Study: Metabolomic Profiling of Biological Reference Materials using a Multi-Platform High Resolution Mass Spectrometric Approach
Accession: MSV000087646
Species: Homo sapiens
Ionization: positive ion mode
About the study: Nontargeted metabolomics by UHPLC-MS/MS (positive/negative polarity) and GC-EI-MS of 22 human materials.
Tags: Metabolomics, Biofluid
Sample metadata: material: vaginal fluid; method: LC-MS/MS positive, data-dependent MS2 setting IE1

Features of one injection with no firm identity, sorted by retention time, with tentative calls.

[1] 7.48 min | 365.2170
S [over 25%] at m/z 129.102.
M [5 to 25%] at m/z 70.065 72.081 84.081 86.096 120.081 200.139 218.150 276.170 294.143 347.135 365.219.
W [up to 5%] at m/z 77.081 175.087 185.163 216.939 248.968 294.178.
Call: Tentatively Lys-Ala-Phe, CC(NC(=O)C(N)CCCCN)C(=O)NC(Cc1ccccc1)C(=O)O or a related isomer (C18H28N4O4, [M+H]+).
Chance of each structure for C18H28N4O4 [M+H]+: Lys-Ala-Phe, CC(NC(=O)C(N)CCCCN)C(=O)NC(Cc1ccccc1)C(=O)O: 0.58; not listed: 0.42
Peaks: 70.065 = C4H8N+; 72.081 = C4H10N+; 84.081 = C5H10N+; 86.096 = C5H12N+; 120.081 = C8H10N+; 129.102 = C6H13N2O+; 175.087 = C10H11N2O+; 200.139 = C9H18N3O2+; 218.150 = C9H20N3O3+; 276.170 = C15H22N3O2+; 365.219 = C18H29N4O4+ precursor

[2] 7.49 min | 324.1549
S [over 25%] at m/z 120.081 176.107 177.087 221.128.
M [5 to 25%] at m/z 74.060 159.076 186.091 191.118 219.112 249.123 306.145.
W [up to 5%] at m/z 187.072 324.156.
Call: Tentatively Phe-Thr-Gly, CC(O)C(NC(=O)C(N)Cc1ccccc1)C(=O)NCC(=O)O or a related isomer (C15H21N3O5, [M+H]+).
Chance of each structure for C15H21N3O5 [M+H]+: Phe-Thr-Gly, CC(O)C(NC(=O)C(N)Cc1ccccc1)C(=O)NCC(=O)O: 0.53; not listed: 0.47
Peaks: 74.060 = C3H8NO+; 120.081 = C8H10N+; 159.076 = C6H11N2O3+; 176.107 = C11H14NO+; 177.087 = C6H13N2O4+; 186.091 = C12H12NO+; 187.072 = C7H11N2O4+; 191.118 = C11H15N2O+; 219.112 = C12H15N2O2+; 221.128 = C12H17N2O2+; 249.123 = C13H17N2O3+; 306.145 = C15H20N3O4+; 324.156 = C15H22N3O5+ precursor

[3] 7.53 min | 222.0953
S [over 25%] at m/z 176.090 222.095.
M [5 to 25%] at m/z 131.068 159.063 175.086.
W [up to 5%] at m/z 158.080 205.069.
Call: The ion is C11H13N2O3+. The selected precursor is its M+1 isotope peak.

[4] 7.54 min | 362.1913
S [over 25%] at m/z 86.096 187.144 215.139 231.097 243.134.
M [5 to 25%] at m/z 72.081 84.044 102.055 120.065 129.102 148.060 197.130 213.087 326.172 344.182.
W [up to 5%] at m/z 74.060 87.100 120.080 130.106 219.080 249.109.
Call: Tentatively Leu-Thr-Glu, CC(C)CC(N)C(=O)NC(C(=O)NC(CCC(=O)O)C(=O)O)C(C)O or a related isomer (C15H27N3O7, [M+H]+).
Chance of each structure for C15H27N3O7 [M+H]+: Leu-Glu-Thr, CC(C)CC(N)C(=O)NC(CCC(=O)O)C(=O)NC(C(=O)O)C(C)O: 0.09; Ile-Glu-Thr, CCC(C)C(N)C(=O)NC(CCC(=O)O)C(=O)NC(C(=O)O)C(C)O: 0.05; Leu-Thr-Glu, CC(C)CC(N)C(=O)NC(C(=O)NC(CCC(=O)O)C(=O)O)C(C)O: 0.04; not listed: 0.82
Peaks: 72.081 = C4H10N+; 74.060 = C3H8NO+; 84.044 = C4H6NO+; 86.096 = C5H12N+; 102.055 = C4H8NO2+; 120.065 = C4H10NO3+; 120.080 = C8H10N+; 129.102 = C6H13N2O+; 148.060 = C5H10NO4+; 187.144 = C9H19N2O2+; 213.087 = C9H13N2O4+; 215.139 = C10H19N2O3+; 231.097 = C9H15N2O5+; 243.134 = C11H19N2O4+; 326.172 = C15H24N3O5+; 344.182 = C15H26N3O6+

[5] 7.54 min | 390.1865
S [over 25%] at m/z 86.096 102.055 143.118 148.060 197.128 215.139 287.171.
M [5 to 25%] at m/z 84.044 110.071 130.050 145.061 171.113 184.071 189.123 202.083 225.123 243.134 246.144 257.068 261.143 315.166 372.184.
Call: Tentatively Glu-Leu-Glu, CC(C)CC(NC(=O)C(N)CCC(=O)O)C(=O)NC(CCC(=O)O)C(=O)O or a related isomer (C16H27N3O8, [M+H]+). Class: Polypeptides.
Chance of each structure for C16H27N3O8 [M+H]+: Glu-Leu-Glu, CC(C)CC(NC(=O)C(N)CCC(=O)O)C(=O)NC(CCC(=O)O)C(=O)O: 0.58; Glu-Ile-Glu, CCC(C)C(NC(=O)C(N)CCC(=O)O)C(=O)NC(CCC(=O)O)C(=O)O: 0.04; not listed: 0.38
Peaks: 84.044 = C4H6NO+; 86.096 = C5H12N+; 102.055 = C4H8NO2+; 110.071 = C5H8N3+; 130.050 = C5H8NO3+; 143.118 = C7H15N2O+; 145.061 = C5H9N2O3+; 148.060 = C5H10NO4+; 171.113 = C8H15N2O2+; 184.071 = C7H10N3O3+; 189.123 = C8H17N2O3+; 197.128 = C10H17N2O2+; 202.083 = C7H12N3O4+; 215.139 = C10H19N2O3+; 225.123 = C11H17N2O3+; 243.134 = C11H19N2O4+; 246.144 = C10H20N3O4+

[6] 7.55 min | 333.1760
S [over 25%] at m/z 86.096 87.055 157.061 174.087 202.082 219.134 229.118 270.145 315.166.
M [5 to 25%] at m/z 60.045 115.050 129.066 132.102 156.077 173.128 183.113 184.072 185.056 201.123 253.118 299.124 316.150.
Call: Ion C13H25N4O6+, likely [M+H]+ of C13H24N4O6; structure open.
Chance of each structure for C13H24N4O6 [M+H]+: Asn-Ser-Leu, CC(C)CC(NC(=O)C(CO)NC(=O)C(N)CC(N)=O)C(=O)O: 0.21; not listed: 0.79
Peaks: 60.045 = C2H6NO+; 86.096 = C5H12N+; 87.055 = C3H7N2O+; 115.050 = C4H7N2O2+; 129.066 = C5H9N2O2+; 132.102 = C6H14NO2+; 156.077 = C6H10N3O2+; 157.061 = C6H9N2O3+; 173.128 = C8H17N2O2+; 174.087 = C6H12N3O3+; 183.113 = C9H15N2O2+; 184.072 = C7H10N3O3+; 185.056 = C7H9N2O4+; 201.123 = C9H17N2O3+; 202.082 = C7H12N3O4+; 219.134 = C9H19N2O4+; 229.118 = C10H17N2O4+; 253.118 = C12H17N2O4+; 270.145 = C12H20N3O4+; 315.166 = C13H23N4O5+; 316.150 = C13H22N3O6+

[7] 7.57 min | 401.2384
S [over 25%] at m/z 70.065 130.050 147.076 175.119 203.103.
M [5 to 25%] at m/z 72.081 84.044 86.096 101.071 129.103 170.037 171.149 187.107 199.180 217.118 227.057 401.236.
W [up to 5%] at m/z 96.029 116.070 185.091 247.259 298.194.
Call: Ion C18H33N4O6+, likely [M+H]+ of C18H32N4O6; structure open.
Chance of each structure for C18H32N4O6 [M+H]+: CC(C)C(N)C(=O)NC(C(=O)N1CCCC1C(=O)NC(CO)C(=O)O)C(C)C (in silico): 0.05; CCCC(N)C(=O)NC(C(=O)N1CCCC1C(=O)NC(CO)C(=O)O)C(C)C (in silico): 0.05; not listed: 0.90
Peaks: 70.065 = C4H8N+; 72.081 = C4H10N+; 84.044 = C4H6NO+; 86.096 = C5H12N+; 96.029 = CH6NO4+; 101.071 = C4H9N2O+; 116.070 = C5H10NO2+; 129.103 = C6H13N2O+; 130.050 = C5H8NO3+; 147.076 = C5H11N2O3+; 170.037 = C11H6O2+•; 171.149 = C9H19N2O+; 175.119 = C6H15N4O2+; 185.091 = C8H13N2O3+; 187.107 = C8H15N2O3+; 199.180 = C11H23N2O+; 203.103 = C8H15N2O4+; 217.118 = C9H17N2O4+; 401.236 = C18H33N4O6+ precursor

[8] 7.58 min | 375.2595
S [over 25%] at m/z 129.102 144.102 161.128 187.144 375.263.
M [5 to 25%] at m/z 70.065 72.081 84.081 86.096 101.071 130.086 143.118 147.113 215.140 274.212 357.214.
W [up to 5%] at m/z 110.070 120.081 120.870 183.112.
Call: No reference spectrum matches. Formula candidates: C17H35N4O5+ (88% of fragment height). Top candidate: [M+H]+ of C17H34N4O5. Under C17H35N4O5+: assigned ions: 274.212 C13H28N3O3+, 215.140 C10H19N2O3+, 187.144 C9H19N2O2+, 183.112 C9H15N2O2+, 161.128 C7H17N2O2+, 147.113 C6H15N2O2+, 144.102 C7H14NO2+, 143.118 C7H15N2O+, 130.086 C6H12NO2+, 129.102 C6H13N2O+, 101.071 C4H9N2O+, 86.096 C5H12N+, 84.081 C5H10N+, 72.081 C4H10N+, 70.065 C4H8N+.

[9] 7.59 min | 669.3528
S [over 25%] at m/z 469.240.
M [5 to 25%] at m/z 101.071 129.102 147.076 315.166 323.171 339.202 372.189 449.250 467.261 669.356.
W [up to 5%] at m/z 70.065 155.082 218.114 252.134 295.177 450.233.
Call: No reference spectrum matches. No confident formula. By mass alone: 147.076 C5H11N2O3+, 129.102 C6H13N2O+, 101.071 C4H9N2O+.

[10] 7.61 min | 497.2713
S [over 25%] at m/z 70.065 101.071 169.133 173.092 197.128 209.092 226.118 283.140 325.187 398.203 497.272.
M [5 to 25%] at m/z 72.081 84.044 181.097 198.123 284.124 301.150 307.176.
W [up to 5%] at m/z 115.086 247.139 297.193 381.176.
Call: Ion formula probably C22H37N6O7+.
Peaks: 70.065 = C4H8N+; 72.081 = C4H10N+; 84.044 = C4H6NO+; 101.071 = C4H9N2O+; 169.133 = C9H17N2O+; 173.092 = C7H13N2O3+; 181.097 = C9H13N2O2+; 197.128 = C10H17N2O2+; 198.123 = C9H16N3O2+; 209.092 = C10H13N2O3+; 226.118 = C10H16N3O3+; 283.140 = C12H19N4O4+; 284.124 = C12H18N3O5+; 301.150 = C12H21N4O5+; 325.187 = C15H25N4O4+; 381.176 = C17H25N4O6+; 398.203 = C17H28N5O6+; 497.272 = C22H37N6O7+ precursor

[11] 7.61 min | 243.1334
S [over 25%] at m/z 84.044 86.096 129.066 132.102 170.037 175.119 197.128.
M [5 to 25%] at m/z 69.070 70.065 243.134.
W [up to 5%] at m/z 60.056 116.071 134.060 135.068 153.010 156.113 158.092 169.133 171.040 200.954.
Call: Ion C11H19N2O4+, likely [M+H]+ of C11H18N2O4; structure open.
Chance of each structure for C11H18N2O4 [M+H]+: 3-(5-butan-2-yl-3,6-dioxopiperazin-2-yl)propanoic acid, CCC(C)C1NC(=O)C(CCC(=O)O)NC1=O: 0.04; PyroglutamylIsoleucine, CCC(C)C(NC(=O)C1CCC(=O)N1)C(=O)O: 0.04; Pyroglutamylleucine, CC(C)CC(NC(=O)C1CCC(=O)N1)C(=O)O: 0.04; not listed: 0.88
Peaks: 69.070 = C5H9+; 70.065 = C4H8N+; 84.044 = C4H6NO+; 86.096 = C5H12N+; 129.066 = C5H9N2O2+; 132.102 = C6H14NO2+; 134.060 = C8H8NO+; 197.128 = C10H17N2O2+

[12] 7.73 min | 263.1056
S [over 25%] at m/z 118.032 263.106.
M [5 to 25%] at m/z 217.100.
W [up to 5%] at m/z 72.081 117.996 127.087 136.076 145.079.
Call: Ion C10H19N2O4S+, likely [M+H]+ of C10H18N2O4S; structure open. Class: Carboxylic acids and derivatives.
Chance of each structure for C10H18N2O4S [M+H]+: CC(C)C(NC(=O)C1C[S+]([O-])CCN1)C(=O)O (in silico): 0.11; CC(C)C(NC(=O)C(N)C=C[S+](C)[O-])C(=O)O (in silico): 0.04; not listed: 0.85
Peaks: 72.081 = C4H10N+; 118.032 = C4H8NOS+; 136.076 = C8H10NO+; 217.100 = C9H17N2O2S+; 263.106 = C10H19N2O4S+ precursor

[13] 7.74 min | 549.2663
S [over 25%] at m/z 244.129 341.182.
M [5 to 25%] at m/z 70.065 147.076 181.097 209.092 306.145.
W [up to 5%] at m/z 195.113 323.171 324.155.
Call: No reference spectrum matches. Formula candidates: C25H37N6O8+ (91% of fragment height). By mass alone: 147.076 C5H11N2O3+, 70.065 C4H8N+.

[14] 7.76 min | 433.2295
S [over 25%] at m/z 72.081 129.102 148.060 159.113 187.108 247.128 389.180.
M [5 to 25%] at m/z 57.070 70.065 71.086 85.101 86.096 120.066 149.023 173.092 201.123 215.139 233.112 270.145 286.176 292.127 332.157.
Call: Ion C18H33N4O8+, likely [M+H]+ of C18H32N4O8; structure open.
Peaks: 57.070 = C4H9+; 70.065 = C4H8N+; 71.086 = C5H11+; 72.081 = C4H10N+; 85.101 = C6H13+; 86.096 = C5H12N+; 120.066 = C4H10NO3+; 129.102 = C6H13N2O+; 148.060 = C5H10NO4+; 149.023 = C8H5O3+; 159.113 = C7H15N2O2+; 173.092 = C7H13N2O3+; 187.108 = C8H15N2O3+; 201.123 = C9H17N2O3+; 215.139 = C10H19N2O3+; 233.112 = C9H17N2O5+; 247.128 = C10H19N2O5+; 270.145 = C12H20N3O4+; 286.176 = C13H24N3O4+; 389.180 = C16H27N3O8+•

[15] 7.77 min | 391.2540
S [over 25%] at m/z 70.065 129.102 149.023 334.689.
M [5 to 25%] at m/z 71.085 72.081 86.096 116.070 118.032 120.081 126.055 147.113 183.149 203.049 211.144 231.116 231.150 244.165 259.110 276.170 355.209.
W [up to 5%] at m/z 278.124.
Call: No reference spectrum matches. No confident formula. By mass alone: 147.113 C6H15N2O2+, 129.102 C6H13N2O+, 126.055 C6H8NO2+, 120.081 C8H10N+, 116.070 C5H10NO2+, 86.096 C5H12N+, 72.081 C4H10N+, 71.085 C5H11+, 70.065 C4H8N+. Possible markers: 86.096 (leucine or isoleucine immonium), 70.065 (proline immonium).
